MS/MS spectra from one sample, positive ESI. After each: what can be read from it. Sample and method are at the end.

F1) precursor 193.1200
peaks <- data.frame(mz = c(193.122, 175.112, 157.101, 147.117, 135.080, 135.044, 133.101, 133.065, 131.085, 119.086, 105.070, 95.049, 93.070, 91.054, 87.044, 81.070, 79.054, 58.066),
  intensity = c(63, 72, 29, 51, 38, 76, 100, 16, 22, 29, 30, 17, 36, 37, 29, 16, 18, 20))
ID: Small ions: 119.086 C9H11+, 87.044 C4H7O2+, 81.070 C6H9+, 58.066 C3H8N+. Retention time: 2.2 min.

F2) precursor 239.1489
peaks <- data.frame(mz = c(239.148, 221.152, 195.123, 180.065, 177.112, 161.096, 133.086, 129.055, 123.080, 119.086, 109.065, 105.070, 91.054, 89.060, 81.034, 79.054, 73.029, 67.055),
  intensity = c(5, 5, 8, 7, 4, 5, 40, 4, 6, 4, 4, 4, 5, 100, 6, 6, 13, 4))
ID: Likely pentaethylene glycol, OCCOCCOCCOCCOCCO (C10H22O6, [M+H]+). Retention time: 2.3 min.
Peaks: m/z 67.055 C5H7+ | m/z 73.029 C3H5O2+ | m/z 79.054 C6H7+ | m/z 81.034 C5H5O+ | m/z 89.060 C4H9O2+ from *CCOCCO | m/z 91.054 C7H7+ | m/z 119.086 C9H11+ | m/z 123.080 C8H11O+ | m/z 129.055 C6H9O3+ | m/z 133.086 C6H13O3+ from *CCOCCOCCO | m/z 195.123 C8H19O5+ | m/z 239.148 C10H23O6+ precursor
Possible structures for C10H22O6 [M+H]+ (probability): 0.79 pentaethylene glycol, OCCOCCOCCOCCOCCO | 0.21 other

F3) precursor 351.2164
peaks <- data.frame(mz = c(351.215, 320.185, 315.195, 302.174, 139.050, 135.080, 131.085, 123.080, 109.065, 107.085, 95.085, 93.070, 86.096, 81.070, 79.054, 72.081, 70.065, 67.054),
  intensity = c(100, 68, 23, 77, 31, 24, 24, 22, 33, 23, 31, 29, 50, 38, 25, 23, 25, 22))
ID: Neutral losses: 2 H2O to 315.195. Small ions: 139.050 C6H7N2O2+, 131.085 C10H11+, 107.085 C8H11+, 95.085 C7H11+, 93.070 C7H9+, 86.096 C5H12N+, 81.070 C6H9+, 79.054 C6H7+, 72.081 C4H10N+, 70.065 C4H8N+, 67.054 C5H7+. Commonly read as 86.096 (leucine or isoleucine immonium), 70.065 (proline immonium), though other structures fit. Retention time: 2.3 min.

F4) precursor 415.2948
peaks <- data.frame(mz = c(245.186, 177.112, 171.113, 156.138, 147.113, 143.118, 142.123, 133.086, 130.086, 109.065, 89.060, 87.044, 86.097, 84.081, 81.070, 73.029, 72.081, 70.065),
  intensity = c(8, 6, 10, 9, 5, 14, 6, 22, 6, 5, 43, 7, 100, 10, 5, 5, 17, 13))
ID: Small ions: 142.123 C8H16NO+, 89.060 C4H9O2+, 87.044 C4H7O2+, 86.097 C5H12N+, 84.081 C5H10N+, 72.081 C4H10N+, 70.065 C4H8N+. Commonly read as 89.060 (polyethylene glycol unit), 86.097 (leucine or isoleucine immonium), though other structures fit. Retention time: 2.3 min.

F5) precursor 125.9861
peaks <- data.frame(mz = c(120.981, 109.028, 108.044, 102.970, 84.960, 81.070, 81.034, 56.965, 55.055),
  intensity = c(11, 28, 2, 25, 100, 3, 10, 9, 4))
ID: Probably not a sample metabolite as such: calcium adduct ion, CaC3H4NO2+. Retention time: 2.4 min.

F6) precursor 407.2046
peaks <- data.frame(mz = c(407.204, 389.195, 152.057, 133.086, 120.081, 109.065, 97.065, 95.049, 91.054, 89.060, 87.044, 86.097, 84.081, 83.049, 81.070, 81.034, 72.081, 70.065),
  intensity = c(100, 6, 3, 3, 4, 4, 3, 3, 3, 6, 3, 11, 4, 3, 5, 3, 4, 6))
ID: Neutral losses: H2O to 389.195. Small ions: 120.081 C8H10N+, 91.054 C7H7+, 89.060 C4H9O2+, 87.044 C4H7O2+, 86.097 C5H12N+, 84.081 C5H10N+, 81.070 C6H9+, 81.034 C5H5O+, 72.081 C4H10N+, 70.065 C4H8N+. Commonly read as 120.081 (phenylalanine immonium), 91.054 (benzyl or tropylium), 89.060 (polyethylene glycol unit), though other structures fit. Retention time: 2.4 min.

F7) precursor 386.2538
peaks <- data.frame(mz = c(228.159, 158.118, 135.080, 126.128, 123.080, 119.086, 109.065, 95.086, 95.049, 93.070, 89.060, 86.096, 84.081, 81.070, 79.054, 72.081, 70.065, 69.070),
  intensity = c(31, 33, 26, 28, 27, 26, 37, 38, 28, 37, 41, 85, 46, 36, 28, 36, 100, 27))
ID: Tentative composition C20H36NO6+. Retention time: 2.4 min.
Peaks: m/z 69.070 C5H9+ | m/z 70.065 C4H8N+ | m/z 72.081 C4H10N+ | m/z 79.054 C6H7+ | m/z 81.070 C6H9+ | m/z 84.081 C5H10N+ | m/z 86.096 C5H12N+ | m/z 89.060 C4H9O2+ | m/z 93.070 C7H9+ | m/z 95.049 C6H7O+ | m/z 95.086 C7H11+ | m/z 109.065 C7H9O+ | m/z 119.086 C9H11+ | m/z 123.080 C8H11O+ | m/z 126.128 C8H16N+ | m/z 135.080 C9H11O+ | m/z 158.118 C8H16NO2+ | m/z 228.159 C12H22NO3+

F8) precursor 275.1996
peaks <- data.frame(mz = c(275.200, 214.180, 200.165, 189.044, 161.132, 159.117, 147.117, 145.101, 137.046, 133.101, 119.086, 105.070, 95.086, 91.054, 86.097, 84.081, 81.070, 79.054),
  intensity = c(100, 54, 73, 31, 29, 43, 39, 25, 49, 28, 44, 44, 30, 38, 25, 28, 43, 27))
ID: Small ions: 161.132 C12H17+, 159.117 C12H15+, 147.117 C11H15+, 145.101 C11H13+, 133.101 C10H13+, 119.086 C9H11+, 105.070 C8H9+, 95.086 C7H11+, 91.054 C7H7+, 86.097 C5H12N+, 84.081 C5H10N+, 81.070 C6H9+, 79.054 C6H7+. Commonly read as 91.054 (benzyl or tropylium), 86.097 (leucine or isoleucine immonium), 84.081 (lysine or pipecolate immonium), though other structures fit. Retention time: 2.4 min.

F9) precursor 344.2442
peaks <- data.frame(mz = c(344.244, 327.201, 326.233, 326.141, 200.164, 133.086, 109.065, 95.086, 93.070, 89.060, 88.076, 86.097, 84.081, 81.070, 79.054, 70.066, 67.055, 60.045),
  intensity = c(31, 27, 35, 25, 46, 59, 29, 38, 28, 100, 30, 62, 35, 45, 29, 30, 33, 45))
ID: Tentative composition C18H34NO5+. A better scan would help confirm this. Retention time: 2.4 min.
Peaks: m/z 60.045 C2H6NO+ | m/z 67.055 C5H7+ | m/z 70.066 C4H8N+ | m/z 79.054 C6H7+ | m/z 81.070 C6H9+ | m/z 84.081 C5H10N+ | m/z 86.097 C5H12N+ | m/z 88.076 C4H10NO+ | m/z 93.070 C7H9+ | m/z 95.086 C7H11+ | m/z 109.065 C7H9O+ | m/z 200.164 C11H22NO2+ | m/z 326.233 C18H32NO4+ | m/z 344.244 C18H34NO5+ precursor

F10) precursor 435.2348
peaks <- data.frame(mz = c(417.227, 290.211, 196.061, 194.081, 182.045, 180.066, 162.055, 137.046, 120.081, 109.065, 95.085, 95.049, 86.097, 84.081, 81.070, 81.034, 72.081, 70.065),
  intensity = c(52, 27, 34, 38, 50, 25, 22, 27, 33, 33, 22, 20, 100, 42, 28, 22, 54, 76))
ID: Small ions: 120.081 C8H10N+, 109.065 C7H9O+, 95.085 C7H11+, 86.097 C5H12N+, 84.081 C5H10N+, 81.070 C6H9+, 81.034 C5H5O+, 72.081 C4H10N+, 70.065 C4H8N+. Commonly read as 120.081 (phenylalanine immonium), 86.097 (leucine or isoleucine immonium), 84.081 (lysine or pipecolate immonium), though other structures fit. Retention time: 2.4 min.

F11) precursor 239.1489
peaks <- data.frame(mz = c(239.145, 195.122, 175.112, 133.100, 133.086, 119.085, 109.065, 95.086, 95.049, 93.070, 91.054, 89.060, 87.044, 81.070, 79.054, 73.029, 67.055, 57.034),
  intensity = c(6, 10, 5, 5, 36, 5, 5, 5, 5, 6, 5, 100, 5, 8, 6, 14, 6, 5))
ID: Likely pentaethylene glycol, OCCOCCOCCOCCOCCO (C10H22O6, [M+H]+). Retention time: 2.5 min.
Peaks: m/z 57.034 C3H5O+ | m/z 67.055 C5H7+ | m/z 73.029 C3H5O2+ | m/z 79.054 C6H7+ | m/z 81.070 C6H9+ | m/z 87.044 C4H7O2+ | m/z 89.060 C4H9O2+ from *CCOCCO | m/z 91.054 C7H7+ | m/z 93.070 C7H9+ | m/z 95.049 C6H7O+ | m/z 95.086 C7H11+ | m/z 109.065 C7H9O+ | m/z 119.085 C9H11+ | m/z 133.086 C6H13O3+ from *CCOCCOCCO | m/z 195.122 C8H19O5+
Possible structures for C10H22O6 [M+H]+ (probability): 0.79 pentaethylene glycol, OCCOCCOCCOCCOCCO | 0.21 other

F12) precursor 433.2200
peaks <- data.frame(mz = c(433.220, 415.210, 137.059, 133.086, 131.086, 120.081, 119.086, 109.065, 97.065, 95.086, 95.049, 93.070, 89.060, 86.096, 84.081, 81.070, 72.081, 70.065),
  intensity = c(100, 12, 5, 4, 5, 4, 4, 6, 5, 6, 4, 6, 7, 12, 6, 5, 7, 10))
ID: Neutral losses: H2O to 415.210. Small ions: 131.086 C10H11+, 120.081 C8H10N+, 119.086 C9H11+, 109.065 C7H9O+, 97.065 C6H9O+, 95.086 C7H11+, 93.070 C7H9+, 89.060 C4H9O2+, 86.096 C5H12N+, 84.081 C5H10N+, 81.070 C6H9+, 72.081 C4H10N+, 70.065 C4H8N+. Commonly read as 120.081 (phenylalanine immonium), 89.060 (polyethylene glycol unit), 86.096 (leucine or isoleucine immonium), though other structures fit. Retention time: 2.5 min.

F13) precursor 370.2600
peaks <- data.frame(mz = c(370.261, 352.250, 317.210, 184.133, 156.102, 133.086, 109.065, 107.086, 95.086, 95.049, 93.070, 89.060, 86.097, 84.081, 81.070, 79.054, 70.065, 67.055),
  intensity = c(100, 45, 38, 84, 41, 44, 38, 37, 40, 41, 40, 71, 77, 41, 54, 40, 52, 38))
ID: Neutral losses: H2O to 352.250. Candidate ion formulas, none certain: C20H36NO5+ (score 0.77, explains 100%). Top candidate: [M+H]+ of C20H35NO5. Assuming C20H36NO5+: fragment formulas: 352.250 C20H34NO4+, 317.210 C20H29O3+, 184.133 C10H18NO2+, 156.102 C8H14NO2+, 109.065 C7H9O+, 107.086 C8H11+, 95.086 C7H11+, 95.049 C6H7O+, 93.070 C7H9+, 86.097 C5H12N+, 84.081 C5H10N+, 81.070 C6H9+, 79.054 C6H7+, 70.065 C4H8N+, 67.055 C5H7+. Retention time: 2.5 min.

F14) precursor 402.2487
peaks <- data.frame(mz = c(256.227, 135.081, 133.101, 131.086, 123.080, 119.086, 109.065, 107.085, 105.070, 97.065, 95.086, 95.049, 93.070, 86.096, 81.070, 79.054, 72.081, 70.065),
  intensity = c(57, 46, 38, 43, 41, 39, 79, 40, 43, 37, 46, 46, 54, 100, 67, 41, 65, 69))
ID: Tentative composition C20H36NO7+. Another ion of the same compound would help confirm this. Retention time: 2.5 min.
Peaks: m/z 70.065 C4H8N+ | m/z 72.081 C4H10N+ | m/z 79.054 C6H7+ | m/z 81.070 C6H9+ | m/z 86.096 C5H12N+ | m/z 93.070 C7H9+ | m/z 95.049 C6H7O+ | m/z 95.086 C7H11+ | m/z 97.065 C6H9O+ | m/z 105.070 C8H9+ | m/z 107.085 C8H11+ | m/z 109.065 C7H9O+ | m/z 119.086 C9H11+ | m/z 123.080 C8H11O+ | m/z 131.086 C10H11+ | m/z 133.101 C10H13+ | m/z 135.081 C9H11O+ | m/z 256.227 C15H30NO2+

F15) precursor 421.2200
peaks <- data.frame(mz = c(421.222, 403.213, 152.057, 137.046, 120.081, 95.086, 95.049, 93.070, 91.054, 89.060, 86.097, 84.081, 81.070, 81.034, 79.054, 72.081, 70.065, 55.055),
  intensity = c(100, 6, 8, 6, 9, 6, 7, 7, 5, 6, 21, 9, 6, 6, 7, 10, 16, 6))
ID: Small ions: 120.081 C8H10N+, 95.086 C7H11+, 93.070 C7H9+, 91.054 C7H7+, 89.060 C4H9O2+, 86.097 C5H12N+, 84.081 C5H10N+, 81.070 C6H9+, 81.034 C5H5O+, 79.054 C6H7+, 72.081 C4H10N+, 70.065 C4H8N+, 55.055 C4H7+. Commonly read as 120.081 (phenylalanine immonium), 91.054 (benzyl or tropylium), 89.060 (polyethylene glycol unit), though other structures fit. Retention time: 2.5 min.

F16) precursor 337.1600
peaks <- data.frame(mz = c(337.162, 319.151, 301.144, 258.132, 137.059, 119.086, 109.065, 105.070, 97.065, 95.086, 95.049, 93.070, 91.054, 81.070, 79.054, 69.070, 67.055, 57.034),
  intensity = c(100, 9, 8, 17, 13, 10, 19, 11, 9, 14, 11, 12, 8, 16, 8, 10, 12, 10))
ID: Neutral losses: H2O to 319.151. Small ions: 119.086 C9H11+, 105.070 C8H9+, 95.086 C7H11+, 93.070 C7H9+, 91.054 C7H7+, 81.070 C6H9+, 79.054 C6H7+, 69.070 C5H9+, 67.055 C5H7+, 57.034 C3H5O+. Commonly read as 91.054 (benzyl or tropylium), though other structures fit. Retention time: 2.5 min.

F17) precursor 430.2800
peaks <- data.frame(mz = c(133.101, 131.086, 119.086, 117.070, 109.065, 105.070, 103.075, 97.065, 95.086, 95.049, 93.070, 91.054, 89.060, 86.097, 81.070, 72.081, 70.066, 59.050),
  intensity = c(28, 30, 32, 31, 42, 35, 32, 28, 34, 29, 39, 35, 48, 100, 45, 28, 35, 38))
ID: Tentative composition C22H40NO7+. Retention time: 2.5 min.
Peaks: m/z 59.050 C3H7O+ | m/z 81.070 C6H9+ | m/z 89.060 C4H9O2+ | m/z 91.054 C7H7+ | m/z 93.070 C7H9+ | m/z 95.049 C6H7O+ | m/z 95.086 C7H11+ | m/z 97.065 C6H9O+ | m/z 103.075 C5H11O2+ | m/z 105.070 C8H9+ | m/z 109.065 C7H9O+ | m/z 117.070 C9H9+ | m/z 119.086 C9H11+ | m/z 131.086 C10H11+ | m/z 133.101 C10H13+

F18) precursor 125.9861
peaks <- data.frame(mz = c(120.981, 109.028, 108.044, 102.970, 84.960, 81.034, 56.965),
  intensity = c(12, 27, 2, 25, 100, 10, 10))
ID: Probably not a sample metabolite as such: calcium adduct ion, CaC3H4NO2+. Retention time: 2.5 min.

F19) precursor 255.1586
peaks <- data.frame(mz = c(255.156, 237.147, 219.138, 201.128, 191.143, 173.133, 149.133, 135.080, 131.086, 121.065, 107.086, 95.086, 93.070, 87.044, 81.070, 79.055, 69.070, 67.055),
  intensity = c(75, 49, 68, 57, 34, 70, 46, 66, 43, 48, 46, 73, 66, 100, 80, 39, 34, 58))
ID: Neutral losses: H2O to 237.147, 2 H2O to 219.138, 3 H2O to 201.128, CH2O2 + H2O to 191.143. Small ions: 149.133 C11H17+, 107.086 C8H11+, 95.086 C7H11+, 93.070 C7H9+, 87.044 C4H7O2+, 81.070 C6H9+, 79.055 C6H7+, 69.070 C5H9+, 67.055 C5H7+. Retention time: 2.6 min.

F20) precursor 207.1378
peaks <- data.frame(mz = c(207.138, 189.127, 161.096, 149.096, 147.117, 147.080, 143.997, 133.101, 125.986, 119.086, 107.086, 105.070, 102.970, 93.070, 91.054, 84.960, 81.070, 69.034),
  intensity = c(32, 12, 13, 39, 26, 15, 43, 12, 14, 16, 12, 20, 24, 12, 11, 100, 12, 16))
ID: The ion is C13H19O2+. Retention time: 2.6 min.
Peaks: m/z 69.034 C4H5O+ | m/z 81.070 C6H9+ | m/z 91.054 C7H7+ | m/z 93.070 C7H9+ | m/z 105.070 C8H9+ | m/z 107.086 C8H11+ | m/z 119.086 C9H11+ | m/z 133.101 C10H13+ | m/z 147.080 C10H11O+ | m/z 147.117 C11H15+ | m/z 149.096 C10H13O+ | m/z 161.096 C11H13O+ | m/z 189.127 C13H17O+ | m/z 207.138 C13H19O2+ precursor

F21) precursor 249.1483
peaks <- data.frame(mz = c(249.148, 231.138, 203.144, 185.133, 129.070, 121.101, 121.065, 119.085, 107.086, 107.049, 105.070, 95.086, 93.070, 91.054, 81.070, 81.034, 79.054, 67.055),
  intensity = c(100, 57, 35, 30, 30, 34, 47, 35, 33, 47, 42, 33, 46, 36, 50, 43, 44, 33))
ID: Neutral losses: H2O to 231.138, CH2O2 to 203.144, CH2O2 + H2O to 185.133. Small ions: 129.070 C10H9+, 119.085 C9H11+, 107.086 C8H11+, 105.070 C8H9+, 95.086 C7H11+, 93.070 C7H9+, 91.054 C7H7+, 81.070 C6H9+, 81.034 C5H5O+, 79.054 C6H7+, 67.055 C5H7+. Commonly read as 91.054 (benzyl or tropylium), though other structures fit. Retention time: 2.6 min.

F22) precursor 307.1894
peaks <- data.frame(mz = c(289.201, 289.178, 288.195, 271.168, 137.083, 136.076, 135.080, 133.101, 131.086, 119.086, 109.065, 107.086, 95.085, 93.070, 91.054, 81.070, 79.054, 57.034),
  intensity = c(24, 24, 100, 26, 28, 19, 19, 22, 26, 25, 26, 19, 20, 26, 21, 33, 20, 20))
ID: Likely formula C18H26O4 ([M+H]+, ion C18H27O4+). Retention time: 2.6 min.
Peaks: m/z 57.034 C3H5O+ | m/z 79.054 C6H7+ | m/z 81.070 C6H9+ | m/z 91.054 C7H7+ | m/z 93.070 C7H9+ | m/z 95.085 C7H11+ | m/z 107.086 C8H11+ | m/z 109.065 C7H9O+ | m/z 119.086 C9H11+ | m/z 131.086 C10H11+ | m/z 133.101 C10H13+ | m/z 135.080 C9H11O+ | m/z 271.168 C18H23O2+ | m/z 289.178 C18H25O3+

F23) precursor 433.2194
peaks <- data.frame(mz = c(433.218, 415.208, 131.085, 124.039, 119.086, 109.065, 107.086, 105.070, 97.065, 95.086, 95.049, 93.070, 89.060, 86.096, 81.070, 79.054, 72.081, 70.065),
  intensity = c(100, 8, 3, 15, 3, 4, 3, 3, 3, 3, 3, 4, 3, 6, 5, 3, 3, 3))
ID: Neutral losses: H2O to 415.208. Small ions: 131.085 C10H11+, 119.086 C9H11+, 107.086 C8H11+, 105.070 C8H9+, 95.086 C7H11+, 93.070 C7H9+, 89.060 C4H9O2+, 86.096 C5H12N+, 81.070 C6H9+, 79.054 C6H7+, 72.081 C4H10N+, 70.065 C4H8N+. Commonly read as 89.060 (polyethylene glycol unit), 86.096 (leucine or isoleucine immonium), 70.065 (proline immonium), though other structures fit. Retention time: 2.7 min.

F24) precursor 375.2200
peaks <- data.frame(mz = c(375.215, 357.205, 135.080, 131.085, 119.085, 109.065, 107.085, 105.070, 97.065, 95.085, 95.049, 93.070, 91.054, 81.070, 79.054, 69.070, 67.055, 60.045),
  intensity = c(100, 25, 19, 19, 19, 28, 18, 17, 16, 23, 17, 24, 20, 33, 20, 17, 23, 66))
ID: Small ions: 131.085 C10H11+, 119.085 C9H11+, 107.085 C8H11+, 105.070 C8H9+, 95.085 C7H11+, 93.070 C7H9+, 91.054 C7H7+, 81.070 C6H9+, 79.054 C6H7+, 69.070 C5H9+, 67.055 C5H7+, 60.045 C2H6NO+. Commonly read as 91.054 (benzyl or tropylium), though other structures fit. Retention time: 2.9 min.

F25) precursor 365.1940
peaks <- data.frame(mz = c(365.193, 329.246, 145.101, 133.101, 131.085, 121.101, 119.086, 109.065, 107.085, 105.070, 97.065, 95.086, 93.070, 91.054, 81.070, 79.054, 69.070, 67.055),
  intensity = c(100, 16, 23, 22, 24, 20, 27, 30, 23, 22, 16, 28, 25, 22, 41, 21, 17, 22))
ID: Candidate ion formulas, none certain: C20H29O6+ (score 0.81, explains 96%). Top candidate: [M+H]+ of C20H28O6. Assuming C20H29O6+: assigned ions: 145.101 C11H13+, 133.101 C10H13+, 131.085 C10H11+, 119.086 C9H11+, 109.065 C7H9O+, 107.085 C8H11+, 105.070 C8H9+, 97.065 C6H9O+, 95.086 C7H11+, 93.070 C7H9+, 91.054 C7H7+, 81.070 C6H9+, 79.054 C6H7+, 69.070 C5H9+, 67.055 C5H7+. Retention time: 3.0 min.

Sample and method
Source given for the study: environmental samples
Instrument: Q Exactive
Preparation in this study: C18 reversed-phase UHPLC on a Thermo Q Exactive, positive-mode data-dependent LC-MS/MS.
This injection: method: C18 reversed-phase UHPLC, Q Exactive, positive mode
Title: EMP 500 Metabolomics
MassIVE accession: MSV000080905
